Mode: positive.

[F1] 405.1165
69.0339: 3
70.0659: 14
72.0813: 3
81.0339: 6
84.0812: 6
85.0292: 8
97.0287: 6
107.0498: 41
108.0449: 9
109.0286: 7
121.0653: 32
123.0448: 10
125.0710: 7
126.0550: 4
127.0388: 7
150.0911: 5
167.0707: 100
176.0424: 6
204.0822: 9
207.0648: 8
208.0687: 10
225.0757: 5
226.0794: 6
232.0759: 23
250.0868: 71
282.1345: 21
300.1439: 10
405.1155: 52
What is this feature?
Fragments with one fitting formula: 121.0653 C8H9O+, 107.0498 C7H7O+, 70.0659 C4H8N+. Formula: undetermined. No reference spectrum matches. Elutes at 331 s.

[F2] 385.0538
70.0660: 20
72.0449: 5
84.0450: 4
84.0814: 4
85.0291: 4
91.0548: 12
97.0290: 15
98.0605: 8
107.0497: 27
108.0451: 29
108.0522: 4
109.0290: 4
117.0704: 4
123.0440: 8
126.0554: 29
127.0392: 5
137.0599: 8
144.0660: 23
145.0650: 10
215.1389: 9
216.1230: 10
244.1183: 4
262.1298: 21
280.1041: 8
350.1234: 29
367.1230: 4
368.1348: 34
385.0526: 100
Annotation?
Fragments with one fitting formula: 126.0554 C6H8NO2+, 108.0451 C6H6NO+, 107.0497 C7H7O+. Formula: undetermined. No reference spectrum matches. Elutes at 333 s.

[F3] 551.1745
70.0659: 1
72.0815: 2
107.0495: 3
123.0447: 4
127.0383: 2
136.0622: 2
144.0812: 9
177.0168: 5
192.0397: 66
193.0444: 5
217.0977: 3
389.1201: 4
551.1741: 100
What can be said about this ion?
Fragments with one fitting formula: 144.0812 C10H10N+, 123.0447 C7H7O2+. Formula: undetermined. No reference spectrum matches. Elutes at 334 s.

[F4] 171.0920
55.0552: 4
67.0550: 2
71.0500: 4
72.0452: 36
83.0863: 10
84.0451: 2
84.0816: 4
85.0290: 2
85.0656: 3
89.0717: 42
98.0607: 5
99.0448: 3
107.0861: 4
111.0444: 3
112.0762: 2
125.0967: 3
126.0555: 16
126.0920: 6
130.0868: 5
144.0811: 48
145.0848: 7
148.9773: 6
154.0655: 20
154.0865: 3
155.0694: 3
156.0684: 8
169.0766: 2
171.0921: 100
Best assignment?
Neutral losses: NH3 to 154.0655, HCN to 144.0811. Tentative composition C11H11N2+. Elutes at 339 s.

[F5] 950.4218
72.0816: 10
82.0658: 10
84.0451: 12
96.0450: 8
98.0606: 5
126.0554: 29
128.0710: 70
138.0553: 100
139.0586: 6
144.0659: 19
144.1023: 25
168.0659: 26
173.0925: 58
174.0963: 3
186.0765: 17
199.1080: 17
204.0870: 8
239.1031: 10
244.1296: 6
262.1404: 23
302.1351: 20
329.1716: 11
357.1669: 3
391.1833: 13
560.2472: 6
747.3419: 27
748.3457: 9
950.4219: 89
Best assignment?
Tentatively Cymbidine A, CC(=O)NC1C(OC2C3COC(O3)C(NC(C)=O)C2OC(C)C(=O)NC(C(=O)NC(CCC(=O)NC(CCCC(N)C(=O)O)C(=O)NC(C)C(=O)O)C(=O)O)C(C)C)OC(CO)C(O)C1O or a related isomer (C39H63N7O20, [M+H]+). Likely class: Carboxylic acids and derivatives. (p = 0.52). Elutes at 339 s.
Structure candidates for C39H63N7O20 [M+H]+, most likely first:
  35% Cymbidine A, CC(=O)NC1C(OC2C3COC(O3)C(NC(C)=O)C2OC(C)C(=O)NC(C(=O)NC(CCC(=O)NC(CCCC(N)C(=O)O)C(=O)NC(C)C(=O)O)C(=O)O)C(C)C)OC(CO)C(O)C1O
  65% none of these

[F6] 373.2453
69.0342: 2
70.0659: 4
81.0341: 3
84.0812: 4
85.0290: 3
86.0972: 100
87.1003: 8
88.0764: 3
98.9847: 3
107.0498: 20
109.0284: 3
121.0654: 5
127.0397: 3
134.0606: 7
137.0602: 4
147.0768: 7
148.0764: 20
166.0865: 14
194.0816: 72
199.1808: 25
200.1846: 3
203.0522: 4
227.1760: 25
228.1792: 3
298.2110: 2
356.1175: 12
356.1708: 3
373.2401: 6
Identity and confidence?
C17H33N4O5+; most likely C17H32N4O5 as [M+H]+. No structure assigned. A better scan would help confirm this. (p = 0.90). Elutes at 340 s.

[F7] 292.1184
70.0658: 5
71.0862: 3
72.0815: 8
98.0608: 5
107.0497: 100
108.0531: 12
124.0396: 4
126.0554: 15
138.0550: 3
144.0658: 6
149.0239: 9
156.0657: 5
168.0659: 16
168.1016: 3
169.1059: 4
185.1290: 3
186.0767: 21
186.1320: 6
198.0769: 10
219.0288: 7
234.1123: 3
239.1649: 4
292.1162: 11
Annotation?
C15H18NO5+; most likely C15H17NO5 as [M+H]+. No structure assigned. (p = 0.75). Elutes at 346 s.

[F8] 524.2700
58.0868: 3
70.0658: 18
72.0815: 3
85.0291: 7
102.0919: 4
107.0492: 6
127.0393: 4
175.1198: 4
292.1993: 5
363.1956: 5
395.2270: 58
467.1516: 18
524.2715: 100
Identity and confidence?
Ion formula C22H39N5NaO8+; adduct and structure open. This ion alone may not settle the call. Elutes at 347 s.

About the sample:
Species: Cyrtopodium glutiniferum
Mass spectrometer: Q Exactive Plus
Preparation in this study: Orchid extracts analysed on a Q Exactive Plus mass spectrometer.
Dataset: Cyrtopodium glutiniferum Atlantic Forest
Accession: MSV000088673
